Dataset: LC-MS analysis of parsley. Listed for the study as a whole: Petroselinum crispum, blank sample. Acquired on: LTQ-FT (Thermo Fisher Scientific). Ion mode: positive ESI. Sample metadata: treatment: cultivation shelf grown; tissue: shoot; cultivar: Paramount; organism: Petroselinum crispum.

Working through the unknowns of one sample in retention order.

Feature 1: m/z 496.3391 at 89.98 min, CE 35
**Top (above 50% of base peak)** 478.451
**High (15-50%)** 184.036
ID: Ion formula probably C24H51NO7P+. A better scan would help confirm this. Some main peaks are unassigned, so the spectrum may be mixed.

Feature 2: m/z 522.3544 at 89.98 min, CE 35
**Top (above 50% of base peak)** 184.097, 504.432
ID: Ion formula probably C26H53NO7P+. A better scan would help confirm this. (p = 0.73).
Assigned peaks: m/z 184.097 C9H14NO3+

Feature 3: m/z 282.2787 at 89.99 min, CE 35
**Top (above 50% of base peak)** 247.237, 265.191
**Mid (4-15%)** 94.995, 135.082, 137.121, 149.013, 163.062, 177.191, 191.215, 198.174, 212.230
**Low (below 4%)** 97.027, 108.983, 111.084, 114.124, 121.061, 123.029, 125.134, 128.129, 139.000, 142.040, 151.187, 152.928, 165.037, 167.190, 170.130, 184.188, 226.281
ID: Ion formula probably C18H36NO+. Some main peaks are unassigned, so the spectrum may be mixed.

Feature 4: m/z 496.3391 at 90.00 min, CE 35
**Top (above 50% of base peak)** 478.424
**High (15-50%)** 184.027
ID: Ion formula probably C24H51NO7P+. A better scan would help confirm this. Some main peaks are unassigned, so the spectrum may be mixed.

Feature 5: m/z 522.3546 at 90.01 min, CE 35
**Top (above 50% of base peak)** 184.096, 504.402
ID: Ion formula probably C26H53NO7P+. A better scan would help confirm this. (p = 0.73).
Assigned peaks: m/z 184.096 C9H14NO3+

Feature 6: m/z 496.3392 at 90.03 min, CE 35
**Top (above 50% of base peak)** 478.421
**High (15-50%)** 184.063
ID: Ion formula probably C24H51NO7P+. A better scan would help confirm this. Some main peaks are unassigned, so the spectrum may be mixed.

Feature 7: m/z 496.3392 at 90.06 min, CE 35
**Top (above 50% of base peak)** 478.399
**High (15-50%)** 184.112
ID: Ion formula probably C24H51NO7P+. A better scan would help confirm this. Some main peaks are unassigned, so the spectrum may be mixed.

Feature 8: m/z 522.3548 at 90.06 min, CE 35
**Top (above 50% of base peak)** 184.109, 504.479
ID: Ion formula probably C26H53NO7P+. A better scan would help confirm this. (p = 0.73).
Assigned peaks: m/z 184.109 C6H19NO3P+

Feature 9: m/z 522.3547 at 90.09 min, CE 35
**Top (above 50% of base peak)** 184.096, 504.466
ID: Ion formula probably C26H53NO7P+. A better scan would help confirm this. (p = 0.73).
Assigned peaks: m/z 184.096 C9H14NO3+

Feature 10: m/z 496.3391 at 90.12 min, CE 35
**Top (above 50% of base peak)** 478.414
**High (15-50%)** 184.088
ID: Ion formula probably C24H51NO7P+. Some main peaks are unassigned, so the spectrum may be mixed.

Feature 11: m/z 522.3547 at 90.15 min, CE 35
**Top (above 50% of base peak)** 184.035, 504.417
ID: Ion formula probably C26H53NO7P+. A better scan would help confirm this.

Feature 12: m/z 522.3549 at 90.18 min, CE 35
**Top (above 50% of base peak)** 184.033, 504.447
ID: Ion formula probably C26H53NO7P+. A better scan would help confirm this.

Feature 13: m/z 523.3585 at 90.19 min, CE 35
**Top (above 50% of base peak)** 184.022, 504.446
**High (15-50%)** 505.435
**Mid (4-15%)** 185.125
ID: Ion formula probably C26H53NO7P+. The selected precursor is its M+1 isotope peak.

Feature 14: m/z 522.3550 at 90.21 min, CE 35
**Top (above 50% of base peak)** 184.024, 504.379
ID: Ion formula probably C26H53NO7P+. A better scan would help confirm this.

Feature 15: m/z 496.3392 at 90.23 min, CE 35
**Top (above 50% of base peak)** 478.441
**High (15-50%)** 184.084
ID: Ion formula probably C24H51NO7P+. A better scan would help confirm this. Some main peaks are unassigned, so the spectrum may be mixed.

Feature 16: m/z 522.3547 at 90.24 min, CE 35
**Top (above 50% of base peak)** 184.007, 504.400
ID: Ion formula probably C26H53NO7P+. A better scan would help confirm this.

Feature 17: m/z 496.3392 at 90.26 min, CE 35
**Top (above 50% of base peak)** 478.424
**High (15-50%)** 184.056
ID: Ion formula probably C24H51NO7P+. A better scan would help confirm this. Some main peaks are unassigned, so the spectrum may be mixed.

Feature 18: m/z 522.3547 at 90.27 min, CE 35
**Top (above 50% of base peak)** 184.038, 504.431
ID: Ion formula probably C26H53NO7P+. A better scan would help confirm this.

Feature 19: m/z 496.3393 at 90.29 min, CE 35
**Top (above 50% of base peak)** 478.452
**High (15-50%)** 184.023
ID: Ion formula probably C24H51NO7P+. Some main peaks are unassigned, so the spectrum may be mixed.
